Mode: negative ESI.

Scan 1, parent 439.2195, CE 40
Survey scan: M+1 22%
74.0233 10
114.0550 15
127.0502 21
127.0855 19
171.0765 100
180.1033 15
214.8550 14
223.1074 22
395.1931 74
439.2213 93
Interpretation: Low-mass fragments fit 114.0550 C5H8NO2-, 74.0233 C2H4NO2-. Formula candidates: C20H31N4O7- 0.15. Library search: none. Elutes at 3.7 min.

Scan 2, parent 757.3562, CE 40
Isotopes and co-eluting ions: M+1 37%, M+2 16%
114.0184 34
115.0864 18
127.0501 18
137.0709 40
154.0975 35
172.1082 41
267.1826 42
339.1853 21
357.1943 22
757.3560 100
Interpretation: Low-mass fragments fit 115.0864 C5H11N2O-, 114.0184 C4H4NO3-. Formula candidates: C39H53N2O13- 0.13; C40H49N6O9- 0.10. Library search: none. Elutes at 3.6 min.

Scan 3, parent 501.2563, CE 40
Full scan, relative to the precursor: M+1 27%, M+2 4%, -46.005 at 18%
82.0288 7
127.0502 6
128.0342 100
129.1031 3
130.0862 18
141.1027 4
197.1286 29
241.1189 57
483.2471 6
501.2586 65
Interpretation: Low-mass fragments fit 128.0342 C5H6NO3-, 82.0288 C4H4NO-. Formula candidates: C22H37N4O9- 0.13; C27H37N2O7- 0.13. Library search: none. Elutes at 3.7 min.

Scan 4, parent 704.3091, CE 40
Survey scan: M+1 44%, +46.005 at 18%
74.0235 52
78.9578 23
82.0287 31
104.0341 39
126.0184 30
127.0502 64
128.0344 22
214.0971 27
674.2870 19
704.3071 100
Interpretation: Low-mass fragments fit 128.0344 C5H6NO3-, 126.0184 C5H4NO3-, 104.0341 C3H6NO3-, 74.0235 C2H4NO2-. Often a marker: 74.0235 (glycinate); isomers are possible. No formula scored well. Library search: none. Elutes at 3.6 min.

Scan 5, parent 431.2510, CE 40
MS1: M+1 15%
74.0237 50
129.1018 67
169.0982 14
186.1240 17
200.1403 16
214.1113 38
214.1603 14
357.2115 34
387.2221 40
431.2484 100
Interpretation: Low-mass fragments fit 74.0237 C2H4NO2-. Often a marker: 74.0237 (glycinate); isomers are possible. No formula scored well. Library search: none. Elutes at 3.7 min.

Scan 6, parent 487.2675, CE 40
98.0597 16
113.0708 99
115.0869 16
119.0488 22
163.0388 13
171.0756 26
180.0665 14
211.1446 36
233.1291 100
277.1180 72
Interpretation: Low-mass fragments fit 115.0869 C5H11N2O-, 113.0708 C5H9N2O-. No formula scored well. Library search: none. Elutes at 3.7 min.

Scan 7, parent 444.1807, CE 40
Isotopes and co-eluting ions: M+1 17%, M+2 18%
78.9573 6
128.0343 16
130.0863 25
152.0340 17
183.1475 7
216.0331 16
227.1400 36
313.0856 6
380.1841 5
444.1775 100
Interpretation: Low-mass fragments fit 128.0343 C5H6NO3-. No formula scored well. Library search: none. Elutes at 3.8 min.

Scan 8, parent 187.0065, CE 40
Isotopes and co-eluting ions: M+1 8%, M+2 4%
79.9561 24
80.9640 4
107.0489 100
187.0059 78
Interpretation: [M-H]- of C7H8O4S, probably p-Cresol sulfate, Cc1ccc(OS(=O)(=O)O)cc1. Likely class: Organic sulfuric acids and derivatives. Elutes at 3.8 min.
Peaks: 107.0489 = C7H7O- (SO3 lost); 187.0059 = C7H7O4S- (precursor)
Chance of each structure for C7H8O4S [M-H]-: p-Cresol sulfate, Cc1ccc(OS(=O)(=O)O)cc1, p=0.74; o-cresol sulfate, Cc1ccccc1OS(=O)(=O)O, p=0.05; none of these, p=0.21

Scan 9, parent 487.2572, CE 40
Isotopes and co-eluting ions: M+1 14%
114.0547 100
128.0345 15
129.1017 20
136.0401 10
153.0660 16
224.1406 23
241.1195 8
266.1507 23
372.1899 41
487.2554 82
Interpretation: Low-mass fragments fit 128.0345 C5H6NO3-. No formula scored well. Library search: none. Elutes at 3.6 min.

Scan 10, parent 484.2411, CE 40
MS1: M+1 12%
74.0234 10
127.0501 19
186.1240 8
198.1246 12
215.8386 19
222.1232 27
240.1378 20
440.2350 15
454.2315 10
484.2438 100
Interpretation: Low-mass fragments fit 74.0234 C2H4NO2-. Often a marker: 74.0234 (glycinate); isomers are possible. No formula scored well. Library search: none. Elutes at 3.8 min.

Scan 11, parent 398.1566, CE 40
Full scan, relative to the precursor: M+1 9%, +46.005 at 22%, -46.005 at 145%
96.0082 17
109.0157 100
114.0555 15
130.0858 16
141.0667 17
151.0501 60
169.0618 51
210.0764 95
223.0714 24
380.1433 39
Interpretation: Mass differences fit H2O to 380.1433. Formula candidates: C17H24N3O8- 0.81. If C17H24N3O8-: fragments: 380.1433 C17H22N3O7-, 223.0714 C10H11N2O4-, 210.0764 C10H12NO4-, 169.0618 C7H9N2O3-, 151.0501 C7H7N2O2-, 141.0667 C6H9N2O2-, 130.0858 C6H12NO2-, 114.0555 C5H8NO2-, 96.0082 C4H2NO2-. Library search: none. Elutes at 3.7 min.

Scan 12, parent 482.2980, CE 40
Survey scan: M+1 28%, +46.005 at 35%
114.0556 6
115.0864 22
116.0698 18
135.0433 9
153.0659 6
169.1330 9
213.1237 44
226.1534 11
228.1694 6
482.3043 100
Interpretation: Low-mass fragments fit 116.0698 C5H10NO2-, 115.0864 C5H11N2O-, 114.0556 C5H8NO2-. Formula candidates: C23H40N5O6- 0.25. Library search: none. Elutes at 3.7 min.

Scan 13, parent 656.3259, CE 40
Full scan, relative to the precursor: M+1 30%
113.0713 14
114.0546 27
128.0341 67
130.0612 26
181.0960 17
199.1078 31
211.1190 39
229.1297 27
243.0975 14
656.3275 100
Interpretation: Low-mass fragments fit 128.0341 C5H6NO3-, 113.0713 C5H9N2O-. No formula scored well. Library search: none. Elutes at 3.7 min.

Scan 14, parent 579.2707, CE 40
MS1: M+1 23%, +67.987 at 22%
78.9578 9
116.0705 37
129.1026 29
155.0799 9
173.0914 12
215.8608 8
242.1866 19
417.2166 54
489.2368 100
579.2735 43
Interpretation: Mass differences fit C6H10O5 to 417.2166. Low-mass fragments fit 116.0705 C5H10NO2-. No formula scored well. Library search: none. Elutes at 3.7 min.

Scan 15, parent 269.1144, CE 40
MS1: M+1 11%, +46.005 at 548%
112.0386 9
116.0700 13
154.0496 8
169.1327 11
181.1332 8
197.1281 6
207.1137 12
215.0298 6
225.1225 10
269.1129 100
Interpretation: Ion formula probably C12H17N2O5-. Another ion of the same compound would help confirm this. Elutes at 3.8 min.
Peaks: 112.0386 = C5H6NO2-; 116.0700 = C5H10NO2-; 154.0496 = C7H8NO3-; 169.1327 = C9H17N2O- (C3O4 lost); 181.1332 = C10H17N2O- (C2O4 lost); 197.1281 = C10H17N2O2- (C2O3 lost); 207.1137 = C11H15N2O2- (CH2O3 lost); 225.1225 = C11H17N2O3- (CO2 lost); 269.1129 = C12H17N2O5- (precursor)

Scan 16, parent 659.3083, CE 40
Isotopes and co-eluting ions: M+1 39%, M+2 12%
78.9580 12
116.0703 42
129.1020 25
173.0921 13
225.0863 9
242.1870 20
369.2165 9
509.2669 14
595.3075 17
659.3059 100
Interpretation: Low-mass fragments fit 116.0703 C5H10NO2-. No formula scored well. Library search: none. Elutes at 3.8 min.

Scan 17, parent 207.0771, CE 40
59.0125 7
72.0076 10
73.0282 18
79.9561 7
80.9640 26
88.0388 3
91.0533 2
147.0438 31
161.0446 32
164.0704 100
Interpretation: Tentatively N-carbamoylphenylalanine, NC(=O)NC(Cc1ccccc1)C(=O)O (C10H12N2O3, [M-H]-). The spectrum may be mixed. Elutes at 3.7 min.
Peaks: 59.0125 = C2H3O2-; 72.0076 = C2H2NO2-; 73.0282 = C3H5O2-; 147.0438 = C9H7O2- (CH4N2O lost); 164.0704 = C9H10NO2- (HNCO lost)
Chance of each structure for C10H12N2O3 [M-H]-: N-carbamoylphenylalanine, NC(=O)NC(Cc1ccccc1)C(=O)O, p=0.66; none of these, p=0.34

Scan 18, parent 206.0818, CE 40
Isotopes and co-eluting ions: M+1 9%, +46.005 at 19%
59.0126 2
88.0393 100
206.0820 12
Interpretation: Ion C11H12NO3-, likely [M-H]- of C11H13NO3; structure open. Elutes at 3.6 min.
Peaks: 88.0393 = C3H6NO2-; 206.0820 = C11H12NO3- (precursor)
Chance of each structure for C11H13NO3 [M-H]-: phenylacetyl-beta-alanine, O=C(O)CCNC(=O)Cc1ccccc1, p=0.08; phenylacetylalanine, CC(NC(=O)Cc1ccccc1)C(=O)O, p=0.04; none of these, p=0.88

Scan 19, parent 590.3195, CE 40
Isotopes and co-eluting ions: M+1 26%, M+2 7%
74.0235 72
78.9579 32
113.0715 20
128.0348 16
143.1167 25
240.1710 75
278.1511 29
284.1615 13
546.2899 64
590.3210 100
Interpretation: Low-mass fragments fit 113.0715 C5H9N2O-, 74.0235 C2H4NO2-. Often a marker: 74.0235 (glycinate); isomers are possible. No formula scored well. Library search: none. Elutes at 3.6 min.

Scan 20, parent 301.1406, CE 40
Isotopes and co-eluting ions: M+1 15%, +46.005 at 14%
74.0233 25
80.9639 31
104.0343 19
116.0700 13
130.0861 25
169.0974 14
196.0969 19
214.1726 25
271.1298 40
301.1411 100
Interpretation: Mass differences fit CH2O to 271.1298, C5H8O4 to 169.0974. Low-mass fragments fit 116.0700 C5H10NO2-, 104.0343 C3H6NO3-, 74.0233 C2H4NO2-. Often a marker: 74.0233 (glycinate); isomers are possible. No formula scored well. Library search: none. Elutes at 3.7 min.

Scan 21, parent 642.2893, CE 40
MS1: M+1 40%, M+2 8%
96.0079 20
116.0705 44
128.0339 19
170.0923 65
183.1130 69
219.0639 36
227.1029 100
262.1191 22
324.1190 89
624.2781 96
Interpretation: Mass differences fit H2O to 624.2781. Low-mass fragments fit 128.0339 C5H6NO3-, 116.0705 C5H10NO2-. No formula scored well. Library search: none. Elutes at 3.8 min.

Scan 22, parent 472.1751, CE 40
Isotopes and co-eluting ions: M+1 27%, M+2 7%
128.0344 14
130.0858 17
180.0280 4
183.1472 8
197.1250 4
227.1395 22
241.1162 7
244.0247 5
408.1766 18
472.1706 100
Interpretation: Low-mass fragments fit 128.0344 C5H6NO3-. Formula candidates: C20H30N3O8S- 0.12. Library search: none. Elutes at 3.7 min.

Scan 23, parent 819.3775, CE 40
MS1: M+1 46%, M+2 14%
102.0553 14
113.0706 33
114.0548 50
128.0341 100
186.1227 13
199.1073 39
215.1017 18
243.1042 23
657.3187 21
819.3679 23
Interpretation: Mass differences fit C6H10O5 to 657.3187. Low-mass fragments fit 128.0341 C5H6NO3-, 114.0548 C5H8NO2-, 102.0553 C4H8NO2-. No formula scored well. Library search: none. Elutes at 3.8 min.

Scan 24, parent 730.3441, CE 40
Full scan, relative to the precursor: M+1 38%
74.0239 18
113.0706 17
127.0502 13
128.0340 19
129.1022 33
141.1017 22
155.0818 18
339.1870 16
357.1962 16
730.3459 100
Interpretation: Low-mass fragments fit 128.0340 C5H6NO3-, 74.0239 C2H4NO2-. Often a marker: 74.0239 (glycinate); isomers are possible. No formula scored well. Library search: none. Elutes at 3.7 min.

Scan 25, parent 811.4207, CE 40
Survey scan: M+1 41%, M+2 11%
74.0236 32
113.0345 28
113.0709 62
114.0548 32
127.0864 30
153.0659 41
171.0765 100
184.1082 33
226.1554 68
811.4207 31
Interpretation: Low-mass fragments fit 114.0548 C5H8NO2-, 113.0709 C5H9N2O-, 74.0236 C2H4NO2-. Often a marker: 74.0236 (glycinate); isomers are possible. No formula scored well. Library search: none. Elutes at 3.7 min.

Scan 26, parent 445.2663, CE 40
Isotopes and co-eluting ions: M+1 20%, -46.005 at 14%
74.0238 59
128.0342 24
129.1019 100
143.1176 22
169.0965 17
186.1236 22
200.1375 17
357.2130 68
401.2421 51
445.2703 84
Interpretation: Low-mass fragments fit 128.0342 C5H6NO3-, 74.0238 C2H4NO2-. Often a marker: 74.0238 (glycinate); isomers are possible. No formula scored well. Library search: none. Elutes at 3.7 min.

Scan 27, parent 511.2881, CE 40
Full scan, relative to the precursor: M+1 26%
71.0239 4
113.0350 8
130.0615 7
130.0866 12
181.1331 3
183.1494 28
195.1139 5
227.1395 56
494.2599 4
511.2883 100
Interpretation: Ion formula probably C23H39N6O7-. Elutes at 3.7 min.
Peaks: 71.0239 = C2H3N2O-; 113.0350 = C4H5N2O2-; 130.0615 = C4H8N3O2-; 130.0866 = C6H12NO2-; 181.1331 = C10H17N2O-; 183.1494 = C10H19N2O-; 195.1139 = C10H15N2O2-; 227.1395 = C11H19N2O3-; 494.2599 = C23H36N5O7- (NH3 lost); 511.2883 = C23H39N6O7- (precursor)

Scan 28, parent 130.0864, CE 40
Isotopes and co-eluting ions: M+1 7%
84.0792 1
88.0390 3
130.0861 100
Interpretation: Composition C6H12NO2-; not identified further. Likely class: Carboxylic acids and derivatives. Possibly formed in the source. Elutes at 3.7 min.
Peaks: 88.0390 = C3H6NO2- (C3H6 lost); 130.0861 = C6H12NO2- (precursor)

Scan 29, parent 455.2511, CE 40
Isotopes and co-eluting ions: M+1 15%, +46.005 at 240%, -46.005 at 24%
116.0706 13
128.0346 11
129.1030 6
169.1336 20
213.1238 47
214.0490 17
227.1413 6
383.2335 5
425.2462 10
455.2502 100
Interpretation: Ion formula probably C21H35N4O7-. Another ion of the same compound would help confirm this. Elutes at 3.8 min.
Peaks: 116.0706 = C5H10NO2-; 128.0346 = C5H6NO3-; 129.1030 = C6H13N2O-; 169.1336 = C9H17N2O-; 213.1238 = C10H17N2O3-; 214.0490 = C12H8NO3-; 227.1413 = C16H19O-; 455.2502 = C21H35N4O7- (precursor)

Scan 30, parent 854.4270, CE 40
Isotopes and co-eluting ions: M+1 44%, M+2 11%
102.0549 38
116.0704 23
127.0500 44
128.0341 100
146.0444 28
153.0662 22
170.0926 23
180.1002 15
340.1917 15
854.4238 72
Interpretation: Low-mass fragments fit 128.0341 C5H6NO3-, 116.0704 C5H10NO2-, 102.0549 C4H8NO2-. No formula scored well. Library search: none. Elutes at 3.7 min.
